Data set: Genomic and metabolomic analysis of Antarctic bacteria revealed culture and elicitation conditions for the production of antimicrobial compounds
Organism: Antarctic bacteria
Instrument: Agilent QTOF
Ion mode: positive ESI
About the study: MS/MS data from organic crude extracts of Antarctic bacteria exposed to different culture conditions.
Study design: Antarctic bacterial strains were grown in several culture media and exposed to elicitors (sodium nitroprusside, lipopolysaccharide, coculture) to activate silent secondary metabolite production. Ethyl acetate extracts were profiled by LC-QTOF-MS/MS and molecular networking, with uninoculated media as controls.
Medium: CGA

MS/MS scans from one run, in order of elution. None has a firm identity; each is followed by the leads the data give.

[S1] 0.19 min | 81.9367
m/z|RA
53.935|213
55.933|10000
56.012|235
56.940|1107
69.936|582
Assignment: Likely inorganic or metal-containing ion. Confidence 0.80.

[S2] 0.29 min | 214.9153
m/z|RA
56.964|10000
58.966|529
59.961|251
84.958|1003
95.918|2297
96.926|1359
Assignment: Likely inorganic or metal-containing ion. Confidence 0.80.

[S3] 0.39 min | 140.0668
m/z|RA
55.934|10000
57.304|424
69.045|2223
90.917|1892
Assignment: Ion formula C5H11NNaO2+; adduct and structure open. Another ion of the same compound would help confirm this. Much of the strong signal is not assigned to this ion.

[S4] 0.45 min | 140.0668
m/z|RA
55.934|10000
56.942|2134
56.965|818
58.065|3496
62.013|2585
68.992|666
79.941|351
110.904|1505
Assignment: Ion formula C5H11NNaO2+; adduct and structure open. Another ion of the same compound would help confirm this. Much of the strong signal is not assigned to this ion.

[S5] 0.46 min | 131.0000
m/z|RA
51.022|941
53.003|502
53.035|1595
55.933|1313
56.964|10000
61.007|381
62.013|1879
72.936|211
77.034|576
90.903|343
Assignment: Likely inorganic or metal-containing ion. Confidence 0.80.

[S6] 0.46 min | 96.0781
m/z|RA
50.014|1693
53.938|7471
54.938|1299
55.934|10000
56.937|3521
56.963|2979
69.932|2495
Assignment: Likely inorganic or metal-containing ion. Confidence 0.80.

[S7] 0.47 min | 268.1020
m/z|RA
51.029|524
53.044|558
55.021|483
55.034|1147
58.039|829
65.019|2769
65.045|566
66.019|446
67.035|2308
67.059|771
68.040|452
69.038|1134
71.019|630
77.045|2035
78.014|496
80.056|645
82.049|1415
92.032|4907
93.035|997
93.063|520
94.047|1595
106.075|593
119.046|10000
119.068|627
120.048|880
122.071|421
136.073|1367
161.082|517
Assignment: Ion formula C10H14N5O4+; adduct and structure open. This scan alone may not settle the call.

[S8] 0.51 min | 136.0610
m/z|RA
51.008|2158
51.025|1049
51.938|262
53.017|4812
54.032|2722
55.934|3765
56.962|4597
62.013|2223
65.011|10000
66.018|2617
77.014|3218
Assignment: Tentative composition C5H6N5+. Much of the strong signal is not assigned to this ion.

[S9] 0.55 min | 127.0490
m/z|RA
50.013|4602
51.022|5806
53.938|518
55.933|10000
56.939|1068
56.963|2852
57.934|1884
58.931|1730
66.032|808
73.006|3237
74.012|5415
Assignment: Ion formula C5H7N2O2+; adduct and structure open. This scan alone may not settle the call. Much of the strong signal is not assigned to this ion.

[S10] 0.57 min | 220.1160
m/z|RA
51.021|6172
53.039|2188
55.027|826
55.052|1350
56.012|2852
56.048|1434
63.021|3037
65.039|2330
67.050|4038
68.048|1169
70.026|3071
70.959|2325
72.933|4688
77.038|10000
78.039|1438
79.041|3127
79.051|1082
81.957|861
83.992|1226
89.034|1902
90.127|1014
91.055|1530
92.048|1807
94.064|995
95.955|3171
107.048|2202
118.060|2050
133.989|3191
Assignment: Fragments with one fitting formula: 65.039 C5H5+, 56.048 C3H6N+, 56.012 C2H2NO+, 55.027 C2H3N2+, 53.039 C4H5+.

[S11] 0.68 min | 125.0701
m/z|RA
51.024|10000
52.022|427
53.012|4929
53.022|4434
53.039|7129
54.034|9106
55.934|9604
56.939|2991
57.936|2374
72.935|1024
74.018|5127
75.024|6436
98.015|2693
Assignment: Ion C6H9N2O+, likely [M+H]+ of C6H8N2O; structure open.

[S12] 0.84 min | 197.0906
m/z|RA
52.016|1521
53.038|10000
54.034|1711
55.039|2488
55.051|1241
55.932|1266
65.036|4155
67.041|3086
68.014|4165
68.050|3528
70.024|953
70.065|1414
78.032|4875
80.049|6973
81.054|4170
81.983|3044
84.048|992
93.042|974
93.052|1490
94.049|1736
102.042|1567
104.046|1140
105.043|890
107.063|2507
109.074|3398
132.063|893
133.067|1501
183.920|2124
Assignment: Tentative composition C9H13N2O3+. Confidence 0.59.
Peak assignments: 105.043 = C6H5N2+ (loss of C3H8O3) | 94.049 = C2H8NO3+ (loss of C7H5N) | 80.049 = C5H6N+ (loss of C4H7NO3) | 78.032 = C5H4N+ (loss of C4H9NO3) | 70.065 = C4H8N+ (loss of C5H5NO3) | 68.050 = C4H6N+ (loss of C5H7NO3) | 68.014 = C3H2NO+ (loss of C6H11NO2) | 54.034 = C3H4N+ (loss of C6H9NO3) | 53.038 = C4H5+ (loss of C5H8N2O3)
Chance of each structure for C9H12N2O3 [M+H]+: CCOC(=O)c1noc2c1CNCC2 0.15 | something else 0.85

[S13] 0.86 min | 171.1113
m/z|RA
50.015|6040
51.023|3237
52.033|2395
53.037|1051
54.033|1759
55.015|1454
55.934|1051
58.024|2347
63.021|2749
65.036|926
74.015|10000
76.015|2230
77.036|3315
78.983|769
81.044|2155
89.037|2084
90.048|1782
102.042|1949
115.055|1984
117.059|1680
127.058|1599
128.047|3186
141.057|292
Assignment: Ion C8H15N2O2+, likely [M+H]+ of C8H14N2O2; structure open. This scan alone may not settle the call. Confidence 0.83.
Peak assignments: 89.037 = C7H5+ (loss of CH10N2O2) | 81.044 = C4H5N2+ (loss of C4H10O2) | 63.021 = C5H3+ (loss of C3H12N2O2) | 54.033 = C3H4N+ (loss of C5H11NO2) | 51.023 = C4H3+ (loss of C4H12N2O2)

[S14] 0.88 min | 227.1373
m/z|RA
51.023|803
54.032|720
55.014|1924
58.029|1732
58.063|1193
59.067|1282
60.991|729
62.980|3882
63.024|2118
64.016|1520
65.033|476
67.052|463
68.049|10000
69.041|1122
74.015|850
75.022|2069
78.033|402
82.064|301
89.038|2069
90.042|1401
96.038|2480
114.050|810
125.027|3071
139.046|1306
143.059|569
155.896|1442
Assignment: Ion formula C11H19N2O3+; adduct and structure open. This scan alone may not settle the call.

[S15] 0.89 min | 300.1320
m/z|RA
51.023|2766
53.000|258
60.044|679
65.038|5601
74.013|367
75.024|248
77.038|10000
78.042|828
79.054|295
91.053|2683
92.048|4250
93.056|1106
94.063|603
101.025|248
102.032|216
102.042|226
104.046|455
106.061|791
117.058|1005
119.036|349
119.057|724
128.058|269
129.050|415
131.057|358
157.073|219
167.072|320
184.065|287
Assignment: Ion C16H18N3O3+, likely [M+H]+ of C16H17N3O3; structure open. Confidence 0.75.
Peak assignments: 94.063 = C6H8N+ | 92.048 = C6H6N+ | 91.053 = C7H7+ | 77.038 = C6H5+ | 65.038 = C5H5+ | 60.044 = C2H6NO+ | 51.023 = C4H3+

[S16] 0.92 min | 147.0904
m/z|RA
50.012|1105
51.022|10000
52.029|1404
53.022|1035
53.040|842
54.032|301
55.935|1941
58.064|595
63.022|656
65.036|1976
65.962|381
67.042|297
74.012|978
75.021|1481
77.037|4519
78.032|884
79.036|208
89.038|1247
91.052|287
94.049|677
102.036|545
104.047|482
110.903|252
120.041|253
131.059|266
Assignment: Likely Dimethylbenzimidazole, Cc1cc2nc[nH]c2cc1C (C9H10N2, [M+H]+). Confidence 0.70.
Peak assignments: 89.038 = C7H5+ (loss of C2H6N2) | 78.032 = C5H4N+ (loss of C4H7N) | 77.037 = C6H5+ phenyl | 63.022 = C5H3+ (loss of C4H8N2) | 58.064 = C3H8N+ (loss of C6H3N) | 53.040 = C4H5+ (loss of C5H6N2) | 51.022 = C4H3+ (loss of C5H8N2)
Chance of each structure for C9H10N2 [M+H]+: Dimethylbenzimidazole, Cc1cc2nc[nH]c2cc1C 0.70 | something else 0.30

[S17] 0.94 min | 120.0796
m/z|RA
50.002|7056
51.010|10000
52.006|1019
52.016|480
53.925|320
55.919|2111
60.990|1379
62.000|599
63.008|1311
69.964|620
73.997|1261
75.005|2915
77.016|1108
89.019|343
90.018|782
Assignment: Ion formula C8H10N+; adduct and structure open. This scan alone may not settle the call. Confidence 0.92.
Peak assignments: 50.002 = C3N+ (loss of C5H10)

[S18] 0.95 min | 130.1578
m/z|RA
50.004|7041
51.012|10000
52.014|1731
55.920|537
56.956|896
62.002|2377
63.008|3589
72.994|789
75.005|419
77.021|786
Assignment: Tentative composition C8H20N+.

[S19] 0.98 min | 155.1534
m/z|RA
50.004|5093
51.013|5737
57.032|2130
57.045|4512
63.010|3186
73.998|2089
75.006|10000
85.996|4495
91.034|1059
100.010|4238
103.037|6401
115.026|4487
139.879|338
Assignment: Tentative composition C9H19N2+. This scan alone may not settle the call. Much of the strong signal is not assigned to this ion.
